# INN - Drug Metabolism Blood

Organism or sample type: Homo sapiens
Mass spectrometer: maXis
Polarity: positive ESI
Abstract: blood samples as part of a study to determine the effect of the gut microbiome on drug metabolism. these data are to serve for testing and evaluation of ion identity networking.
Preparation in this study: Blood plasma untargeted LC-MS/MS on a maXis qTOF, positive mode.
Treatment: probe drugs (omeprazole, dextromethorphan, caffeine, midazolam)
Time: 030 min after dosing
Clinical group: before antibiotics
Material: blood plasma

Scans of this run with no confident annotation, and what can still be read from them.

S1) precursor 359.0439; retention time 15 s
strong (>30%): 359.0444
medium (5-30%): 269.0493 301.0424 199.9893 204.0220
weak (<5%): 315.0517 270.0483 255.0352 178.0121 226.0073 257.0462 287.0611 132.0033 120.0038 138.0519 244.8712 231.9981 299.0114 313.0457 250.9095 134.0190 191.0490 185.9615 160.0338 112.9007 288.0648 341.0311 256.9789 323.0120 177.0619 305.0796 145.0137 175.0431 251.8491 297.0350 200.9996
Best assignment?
Precursor loses CO2 to 315.0517. Candidate ion formulas, none certain: C15H11N4O5S+ (score 0.35, explains 90%).

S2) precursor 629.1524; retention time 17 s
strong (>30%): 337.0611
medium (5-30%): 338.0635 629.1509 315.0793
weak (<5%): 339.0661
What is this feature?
Candidate ion formulas, none certain: C30H29O15+ (score 0.25, explains 100%).

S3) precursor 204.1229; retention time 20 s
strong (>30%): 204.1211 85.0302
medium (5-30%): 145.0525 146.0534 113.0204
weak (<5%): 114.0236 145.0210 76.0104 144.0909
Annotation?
Tentatively Acetylcarnitine, CC(=O)OC(CC(=O)O)C[N+](C)(C)C (C9H18NO4, [M]+).

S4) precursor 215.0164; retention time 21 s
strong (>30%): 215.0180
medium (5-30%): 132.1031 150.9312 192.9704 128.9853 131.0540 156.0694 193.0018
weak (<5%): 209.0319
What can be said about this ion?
Tentative composition C6H8NaO7+. A better scan would help confirm this.

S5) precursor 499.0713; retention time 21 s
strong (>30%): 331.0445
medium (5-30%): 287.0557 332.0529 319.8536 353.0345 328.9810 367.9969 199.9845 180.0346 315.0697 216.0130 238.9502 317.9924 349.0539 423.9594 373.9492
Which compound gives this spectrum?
Candidate ion formulas, none certain: C14H20N4O14P+ (score 0.17, explains 89%).

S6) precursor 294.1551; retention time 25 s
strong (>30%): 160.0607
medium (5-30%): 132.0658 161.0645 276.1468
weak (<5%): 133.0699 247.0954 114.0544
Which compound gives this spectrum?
C12H24NO7+; most likely C12H23NO7 as [M+H]+. No structure assigned. Confidence 0.77.
Peaks:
  m/z 276.1468 C12H22NO6+ (H2O lost)
  m/z 160.0607 C6H10NO4+
  m/z 132.0658 C5H10NO3+

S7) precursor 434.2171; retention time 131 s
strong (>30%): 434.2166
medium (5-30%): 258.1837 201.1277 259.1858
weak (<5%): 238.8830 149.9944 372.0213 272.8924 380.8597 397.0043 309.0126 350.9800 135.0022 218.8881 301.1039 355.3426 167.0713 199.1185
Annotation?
Tentative composition C23H32NO7+. A better scan would help confirm this. Confidence 0.74.
Possible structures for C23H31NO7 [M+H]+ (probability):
  dextrorphan O-glucuronide, CN1CCC23CCCCC2C1Cc1ccc(OC2OC(C(=O)O)C(O)C(O)C2O)cc13: 0.24
  CN1CCC23CCC1CC2CCc1ccc(OC2OC(C(=O)O)C(O)C(O)C2O)cc13: 0.03
  none of these: 0.73
Peaks:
  m/z 434.2166 C23H32NO7+ precursor
  m/z 301.1039 C17H17O5+
  m/z 258.1837 C17H24NO+
  m/z 201.1277 C14H17O+
  m/z 167.0713 C9H11O3+

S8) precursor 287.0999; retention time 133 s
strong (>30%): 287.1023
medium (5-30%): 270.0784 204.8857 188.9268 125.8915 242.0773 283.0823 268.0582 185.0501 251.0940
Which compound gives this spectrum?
The ion is C13H16N2NaO4+. A better scan would help confirm this.

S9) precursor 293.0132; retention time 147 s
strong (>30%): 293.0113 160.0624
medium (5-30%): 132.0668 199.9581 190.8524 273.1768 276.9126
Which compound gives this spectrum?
Likely sulfamethizole, Cc1nnc(NS(=O)(=O)c2ccc(N)cc2)s1 (C9H10N4O2S2, [M+Na]+). Class: Benzene and substituted derivatives. Another ion of the same compound would help confirm this. Confidence 0.87.

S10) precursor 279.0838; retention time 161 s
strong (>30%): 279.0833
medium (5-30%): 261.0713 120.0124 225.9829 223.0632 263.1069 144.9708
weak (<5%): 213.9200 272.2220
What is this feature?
Tentative composition C12H16NaO6+. A better scan would help confirm this.

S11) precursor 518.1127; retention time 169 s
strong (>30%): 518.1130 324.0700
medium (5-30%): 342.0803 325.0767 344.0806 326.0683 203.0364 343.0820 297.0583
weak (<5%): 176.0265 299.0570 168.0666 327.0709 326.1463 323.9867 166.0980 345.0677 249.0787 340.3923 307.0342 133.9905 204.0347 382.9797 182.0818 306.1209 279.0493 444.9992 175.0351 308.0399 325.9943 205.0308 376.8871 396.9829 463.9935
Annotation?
Tentatively 1-hydroxymidazolam beta-glucuronide, O=C(O)C1OC(OCc2ncc3n2-c2ccc(Cl)cc2C(c2ccccc2F)=NC3)C(O)C(O)C1O or a related isomer (C24H21ClFN3O7, [M+H]+). Confidence 0.65.
Possible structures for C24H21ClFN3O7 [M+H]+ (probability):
  1-hydroxymidazolam beta-glucuronide, O=C(O)C1OC(OCc2ncc3n2-c2ccc(Cl)cc2C(c2ccccc2F)=NC3)C(O)C(O)C1O: 0.65
  4-hydroxymidazolam beta-glucuronide, Cc1ncc2n1-c1ccc(Cl)cc1C(c1ccccc1F)=NC2OC1OC(C(=O)O)C(O)C(O)C1O: 0.05
  none of these: 0.30
Peaks:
  m/z 518.1130 C24H22ClFN3O7+ precursor
  m/z 342.0803 C18H14ClFN3O+

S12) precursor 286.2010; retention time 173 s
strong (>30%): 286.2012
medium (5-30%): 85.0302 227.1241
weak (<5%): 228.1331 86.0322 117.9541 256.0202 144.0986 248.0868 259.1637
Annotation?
The ion is C15H28NO4+. A better scan would help confirm this.

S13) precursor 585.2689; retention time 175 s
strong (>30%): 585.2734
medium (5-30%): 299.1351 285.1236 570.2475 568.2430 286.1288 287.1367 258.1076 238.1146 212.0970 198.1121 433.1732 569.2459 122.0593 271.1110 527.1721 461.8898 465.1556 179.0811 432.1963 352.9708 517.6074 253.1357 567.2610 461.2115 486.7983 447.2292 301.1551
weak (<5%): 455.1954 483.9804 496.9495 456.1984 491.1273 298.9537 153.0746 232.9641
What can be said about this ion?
Tentative composition C33H37N4O6+. Confidence 0.66.
Peaks:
  m/z 585.2734 C33H37N4O6+ precursor
  m/z 569.2459 C32H33N4O6+ (CH4 lost)
  m/z 568.2430 C33H34N3O6+ (NH3 lost)
  m/z 567.2610 C33H35N4O5+ (H2O lost)
  m/z 456.1984 C32H26NO2+
  m/z 433.1732 C25H25N2O5+
  m/z 301.1551 C17H21N2O3+
  m/z 299.1351 C12H19N4O5+
  m/z 286.1288 C13H20NO6+
  m/z 285.1236 C16H17N2O3+
  m/z 258.1076 C10H16N3O5+
  m/z 253.1357 C16H17N2O+
  m/z 198.1121 C10H16NO3+
  m/z 179.0811 C9H11N2O2+
  m/z 122.0593 C7H8NO+

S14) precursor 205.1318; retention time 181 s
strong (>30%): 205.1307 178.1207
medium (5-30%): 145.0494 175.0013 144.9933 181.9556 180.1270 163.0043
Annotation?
The ion is C10H18N2NaO+. A better scan would help confirm this. Confidence 0.93.
Peaks:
  m/z 205.1307 C10H18N2NaO+ precursor
  m/z 178.1207 C9H17NNaO+ (HCN lost)

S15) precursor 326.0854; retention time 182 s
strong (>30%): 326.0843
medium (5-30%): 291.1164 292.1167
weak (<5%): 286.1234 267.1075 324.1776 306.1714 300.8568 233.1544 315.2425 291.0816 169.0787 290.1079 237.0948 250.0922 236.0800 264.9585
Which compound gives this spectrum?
Tentatively Midazolam, Cc1ncc2n1-c1ccc(Cl)cc1C(c1ccccc1F)=NC2 (C18H13ClFN3, [M+H]+).
